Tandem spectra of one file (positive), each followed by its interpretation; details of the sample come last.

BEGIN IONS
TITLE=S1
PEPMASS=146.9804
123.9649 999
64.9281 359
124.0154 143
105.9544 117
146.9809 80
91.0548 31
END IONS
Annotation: Likely inorganic or metal-containing ion. Estimated probability 0.80. RT 6.5 min.

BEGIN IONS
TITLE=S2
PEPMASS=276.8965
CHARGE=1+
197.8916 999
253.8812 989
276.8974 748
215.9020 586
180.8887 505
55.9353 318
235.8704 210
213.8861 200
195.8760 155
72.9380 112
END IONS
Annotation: Likely inorganic or metal-containing ion. Estimated probability 0.80. RT 6.5 min.

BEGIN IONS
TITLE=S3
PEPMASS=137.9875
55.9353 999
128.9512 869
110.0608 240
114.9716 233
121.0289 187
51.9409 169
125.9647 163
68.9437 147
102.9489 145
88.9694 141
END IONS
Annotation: Likely inorganic or metal-containing ion. Estimated probability 0.80. RT 6.4 min.

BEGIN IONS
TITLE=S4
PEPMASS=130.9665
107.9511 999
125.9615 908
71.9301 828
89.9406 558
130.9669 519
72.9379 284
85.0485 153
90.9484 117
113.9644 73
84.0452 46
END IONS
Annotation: Likely inorganic or metal-containing ion. Estimated probability 0.80. RT 6.5 min.

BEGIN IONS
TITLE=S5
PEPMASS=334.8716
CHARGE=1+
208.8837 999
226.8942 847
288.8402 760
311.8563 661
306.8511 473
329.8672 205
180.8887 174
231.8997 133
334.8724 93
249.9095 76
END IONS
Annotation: Likely inorganic or metal-containing ion. Estimated probability 0.80. RT 6.4 min.

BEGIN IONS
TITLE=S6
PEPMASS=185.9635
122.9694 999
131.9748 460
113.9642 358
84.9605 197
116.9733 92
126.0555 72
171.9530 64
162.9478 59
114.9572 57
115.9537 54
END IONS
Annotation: Likely inorganic or metal-containing ion. Estimated probability 0.80. RT 6.5 min.

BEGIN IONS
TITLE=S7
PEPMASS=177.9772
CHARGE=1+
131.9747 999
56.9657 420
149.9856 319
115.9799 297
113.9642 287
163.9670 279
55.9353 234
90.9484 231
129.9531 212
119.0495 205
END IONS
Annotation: Likely inorganic or metal-containing ion. Estimated probability 0.80. RT 6.5 min.

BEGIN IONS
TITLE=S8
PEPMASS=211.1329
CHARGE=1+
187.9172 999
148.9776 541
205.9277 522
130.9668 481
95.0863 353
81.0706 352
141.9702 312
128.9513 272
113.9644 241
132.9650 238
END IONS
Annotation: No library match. No confident formula. Low-mass fragments fit 95.0863 C7H11+, 81.0706 C6H9+. RT 6.4 min.

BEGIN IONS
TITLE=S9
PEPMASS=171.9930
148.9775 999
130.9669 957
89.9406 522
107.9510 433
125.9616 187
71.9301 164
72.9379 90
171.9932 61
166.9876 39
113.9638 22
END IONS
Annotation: Likely inorganic or metal-containing ion. Estimated probability 0.80. RT 6.5 min.

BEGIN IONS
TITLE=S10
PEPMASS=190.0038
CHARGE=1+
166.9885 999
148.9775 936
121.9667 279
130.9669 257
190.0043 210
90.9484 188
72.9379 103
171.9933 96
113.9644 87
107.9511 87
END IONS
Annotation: Likely inorganic or metal-containing ion. Estimated probability 0.80. RT 6.5 min.

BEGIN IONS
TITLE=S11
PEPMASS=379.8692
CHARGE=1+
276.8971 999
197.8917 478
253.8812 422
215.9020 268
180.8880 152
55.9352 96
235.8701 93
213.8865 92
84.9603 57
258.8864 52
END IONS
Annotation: Likely inorganic or metal-containing ion. Estimated probability 0.80. RT 6.4 min.

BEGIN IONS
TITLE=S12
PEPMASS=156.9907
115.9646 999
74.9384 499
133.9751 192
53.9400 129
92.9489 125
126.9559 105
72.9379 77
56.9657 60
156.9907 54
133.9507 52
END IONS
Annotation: Likely inorganic or metal-containing ion. Estimated probability 0.80. RT 6.4 min.

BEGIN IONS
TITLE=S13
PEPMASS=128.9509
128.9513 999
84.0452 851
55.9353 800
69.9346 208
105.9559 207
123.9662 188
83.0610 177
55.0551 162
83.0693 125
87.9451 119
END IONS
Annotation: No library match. No confident formula. RT 6.5 min.

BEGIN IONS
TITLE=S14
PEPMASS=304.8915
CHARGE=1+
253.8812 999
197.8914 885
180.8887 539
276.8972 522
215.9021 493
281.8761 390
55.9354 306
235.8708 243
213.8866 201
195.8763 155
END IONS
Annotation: Likely inorganic or metal-containing ion. Estimated probability 0.80. RT 6.4 min.

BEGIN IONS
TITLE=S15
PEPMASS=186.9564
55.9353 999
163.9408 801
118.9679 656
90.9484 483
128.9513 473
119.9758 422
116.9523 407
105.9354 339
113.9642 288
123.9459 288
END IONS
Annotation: Likely inorganic or metal-containing ion. Estimated probability 0.80. RT 6.5 min.

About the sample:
Sample origin: Mus musculus
Instrument: Q Exactive Plus
Preparation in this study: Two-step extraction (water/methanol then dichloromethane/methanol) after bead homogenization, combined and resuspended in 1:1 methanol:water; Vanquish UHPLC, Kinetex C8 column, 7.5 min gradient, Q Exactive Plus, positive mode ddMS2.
Treatment: uninfected control
Latitude and longitude as deposited: 35.19 N, 97.44 W
Health: healthy
Material: lung tissue
Extract: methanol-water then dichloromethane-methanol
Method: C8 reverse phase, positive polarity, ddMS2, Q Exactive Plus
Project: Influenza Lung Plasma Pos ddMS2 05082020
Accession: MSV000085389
